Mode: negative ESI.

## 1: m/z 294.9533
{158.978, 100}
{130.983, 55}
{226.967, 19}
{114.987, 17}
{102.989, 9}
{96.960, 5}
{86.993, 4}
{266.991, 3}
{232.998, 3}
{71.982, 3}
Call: Likely inorganic or metal-containing ion. The spectrum may be mixed. Elutes at 11.1 min. Collision energy 40.

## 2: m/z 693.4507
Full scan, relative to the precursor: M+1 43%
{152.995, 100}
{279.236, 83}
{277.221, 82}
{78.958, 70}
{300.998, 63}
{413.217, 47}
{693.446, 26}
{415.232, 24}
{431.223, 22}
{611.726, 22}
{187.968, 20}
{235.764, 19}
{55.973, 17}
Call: Tentatively the lipid PA 36:5 (C39H67O8P, [M-H]-). Elutes at 11.1 min. Collision energy 40.

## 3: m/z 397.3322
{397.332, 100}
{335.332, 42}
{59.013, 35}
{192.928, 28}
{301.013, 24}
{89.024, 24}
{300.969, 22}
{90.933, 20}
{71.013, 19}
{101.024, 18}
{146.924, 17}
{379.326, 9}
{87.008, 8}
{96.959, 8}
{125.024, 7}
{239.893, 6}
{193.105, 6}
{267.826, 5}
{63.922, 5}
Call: C24H45O4-; most likely C24H46O4 as [M-H]-. No structure assigned. The spectrum may be mixed. Elutes at 11.1 min. Collision energy 40.

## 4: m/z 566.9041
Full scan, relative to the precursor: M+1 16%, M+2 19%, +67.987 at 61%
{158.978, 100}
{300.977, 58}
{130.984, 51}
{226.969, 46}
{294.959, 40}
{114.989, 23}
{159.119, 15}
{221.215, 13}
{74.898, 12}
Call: Likely inorganic or metal-containing ion. Elutes at 11.1 min. Collision energy 40.

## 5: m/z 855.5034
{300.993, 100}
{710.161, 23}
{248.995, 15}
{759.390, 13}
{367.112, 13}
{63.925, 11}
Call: Tentatively the lipid PI 36:5 (C45H77O13P, [M-H]-). A better scan would help confirm this. The spectrum may be mixed. Elutes at 11.1 min. Collision energy 40.
Fragment ions: m/z 248.995 C11H6O5P- | m/z 300.993 C7H10O11P- | m/z 367.112 C28H15O-

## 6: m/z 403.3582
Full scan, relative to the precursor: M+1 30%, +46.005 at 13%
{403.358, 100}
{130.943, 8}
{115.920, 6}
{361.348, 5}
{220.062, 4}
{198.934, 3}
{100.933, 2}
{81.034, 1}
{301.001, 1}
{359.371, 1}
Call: Tentative composition C27H47O2-. Elutes at 11.1 min. Collision energy 40.

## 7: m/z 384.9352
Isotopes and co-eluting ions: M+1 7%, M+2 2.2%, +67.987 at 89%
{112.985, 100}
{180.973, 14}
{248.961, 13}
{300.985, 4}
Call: Likely salt cluster ion: C6O6F9Na2-. Elutes at 11.1 min. Collision energy 40.

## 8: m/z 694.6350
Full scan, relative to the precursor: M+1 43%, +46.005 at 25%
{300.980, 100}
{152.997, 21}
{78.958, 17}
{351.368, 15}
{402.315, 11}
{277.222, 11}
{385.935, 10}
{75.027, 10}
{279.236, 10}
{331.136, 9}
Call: Tentative composition C43H84NO5-. A better scan would help confirm this. Much of the strong signal is not assigned to this ion. Elutes at 11.1 min. Collision energy 40.

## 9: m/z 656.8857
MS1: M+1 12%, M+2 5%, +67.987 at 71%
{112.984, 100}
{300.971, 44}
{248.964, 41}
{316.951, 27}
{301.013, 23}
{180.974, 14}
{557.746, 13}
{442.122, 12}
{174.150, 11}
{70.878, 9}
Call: Likely inorganic or metal-containing ion. Elutes at 11.1 min. Collision energy 40.

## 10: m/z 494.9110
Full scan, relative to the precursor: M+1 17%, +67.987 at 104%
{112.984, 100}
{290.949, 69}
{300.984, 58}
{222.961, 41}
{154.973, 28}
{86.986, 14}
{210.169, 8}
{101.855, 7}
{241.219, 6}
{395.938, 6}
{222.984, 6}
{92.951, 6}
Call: Likely inorganic or metal-containing ion. Elutes at 11.1 min. Collision energy 40.

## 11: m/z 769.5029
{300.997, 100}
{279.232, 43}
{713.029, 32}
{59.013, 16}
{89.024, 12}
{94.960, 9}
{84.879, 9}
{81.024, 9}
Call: Tentative composition C42H74O10P-. The spectrum may be mixed. Elutes at 11.1 min. Collision energy 40.

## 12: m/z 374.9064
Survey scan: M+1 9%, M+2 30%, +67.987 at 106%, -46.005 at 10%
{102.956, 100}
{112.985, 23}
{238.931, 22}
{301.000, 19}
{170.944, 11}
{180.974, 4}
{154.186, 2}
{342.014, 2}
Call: Likely salt cluster ion: C5H5O10ClNa5-. Elutes at 11.1 min. Collision energy 40.

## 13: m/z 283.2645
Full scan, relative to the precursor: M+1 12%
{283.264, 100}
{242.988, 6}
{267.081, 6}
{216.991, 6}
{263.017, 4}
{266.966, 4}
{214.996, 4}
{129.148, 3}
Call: Tentative composition C18H35O2-. Elutes at 11.1 min. Collision energy 40.

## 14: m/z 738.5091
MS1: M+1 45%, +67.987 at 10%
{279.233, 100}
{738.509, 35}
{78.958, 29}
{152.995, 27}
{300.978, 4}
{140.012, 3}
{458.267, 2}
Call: The ion is C41H73NO8P-. Elutes at 11.1 min. Collision energy 40.

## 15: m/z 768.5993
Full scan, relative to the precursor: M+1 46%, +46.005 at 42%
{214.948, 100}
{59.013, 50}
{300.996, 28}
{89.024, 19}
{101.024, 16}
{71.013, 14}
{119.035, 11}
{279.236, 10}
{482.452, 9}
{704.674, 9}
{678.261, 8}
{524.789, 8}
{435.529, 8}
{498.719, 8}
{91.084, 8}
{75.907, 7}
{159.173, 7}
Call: Tentative composition C44H82NO9-. Elutes at 11.1 min. Collision energy 40.

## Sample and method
Sample origin: Triticum aestivum
Mass spectrometer: Thermo Q Exactive HF-X Orbitrap
Extract: 80% methanol
Method: negative polarity, C18
Strain: Zhengmai 7698
Material: grain
This injection: chromatography: Reversed phase; Thermo Hypersil GOLD C18 (100 x 2.1mm, 1.9um); cultivar: ZM7698
Title: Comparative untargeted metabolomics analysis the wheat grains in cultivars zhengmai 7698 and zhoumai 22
